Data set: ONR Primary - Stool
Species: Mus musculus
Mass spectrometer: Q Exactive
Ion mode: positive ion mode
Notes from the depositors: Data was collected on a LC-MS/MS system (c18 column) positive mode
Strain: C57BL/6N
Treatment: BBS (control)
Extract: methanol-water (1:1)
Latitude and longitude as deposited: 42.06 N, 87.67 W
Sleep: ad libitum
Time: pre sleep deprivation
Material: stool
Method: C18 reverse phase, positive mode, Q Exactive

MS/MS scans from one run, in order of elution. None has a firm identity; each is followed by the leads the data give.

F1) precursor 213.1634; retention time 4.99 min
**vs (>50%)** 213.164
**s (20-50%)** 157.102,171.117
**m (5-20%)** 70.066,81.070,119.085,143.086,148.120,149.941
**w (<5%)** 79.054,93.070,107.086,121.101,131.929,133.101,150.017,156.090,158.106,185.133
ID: Precursor loses C2H4 to 185.133, C3H6 to 171.117, C4H8 to 157.102. Low-mass fragments fit 171.117 C13H15+, 157.102 C12H13+, 143.086 C11H11+, 133.101 C10H13+, 121.101 C9H13+, 119.085 C9H11+, 107.086 C8H11+, 93.070 C7H9+, 81.070 C6H9+, 79.054 C6H7+.

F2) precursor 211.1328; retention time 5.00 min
**vs (>50%)** 81.070 [C6H9+],147.117 [C11H15+ (CH2O2 + H2O lost)]
**s (20-50%)** 67.055 [C5H7+],91.054 [C7H7+],105.070 [C8H9+],119.086 [C9H11+ (C3H8O3 lost)],121.101 [C9H13+ (C3H6O3 lost)],123.117 [C9H15+ (C3H4O3 lost)],157.101 [C12H13+ (3 H2O lost)],165.127 [C11H17O+ (CH2O2 lost)],175.112 [C12H15O+ (2 H2O lost)]
**m (5-20%)** 55.018 [C3H3O+],69.070 [C5H9+],79.054 [C6H7+],83.049 [C5H7O+],83.086 [C6H11+],93.070 [C7H9+],95.085 [C7H11+],97.065 [C6H9O+],99.080 [C6H11O+],107.085 [C8H11+],109.065 [C7H9O+],129.070 [C10H9+ (C2H10O3 lost)],133.101 [C10H13+ (C2H6O3 lost)],148.120,169.101,193.122 [C12H17O2+ (H2O lost)],211.132 [C12H19O3+ precursor]
ID: Tentatively the lipid FA 12:2;O2 (C12H20O4, [M+H-H2O]+).

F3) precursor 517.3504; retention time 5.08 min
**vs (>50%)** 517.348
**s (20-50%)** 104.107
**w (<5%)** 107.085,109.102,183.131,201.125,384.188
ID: Ion formula probably C29H50NaO6+. Another ion of the same compound would help confirm this.
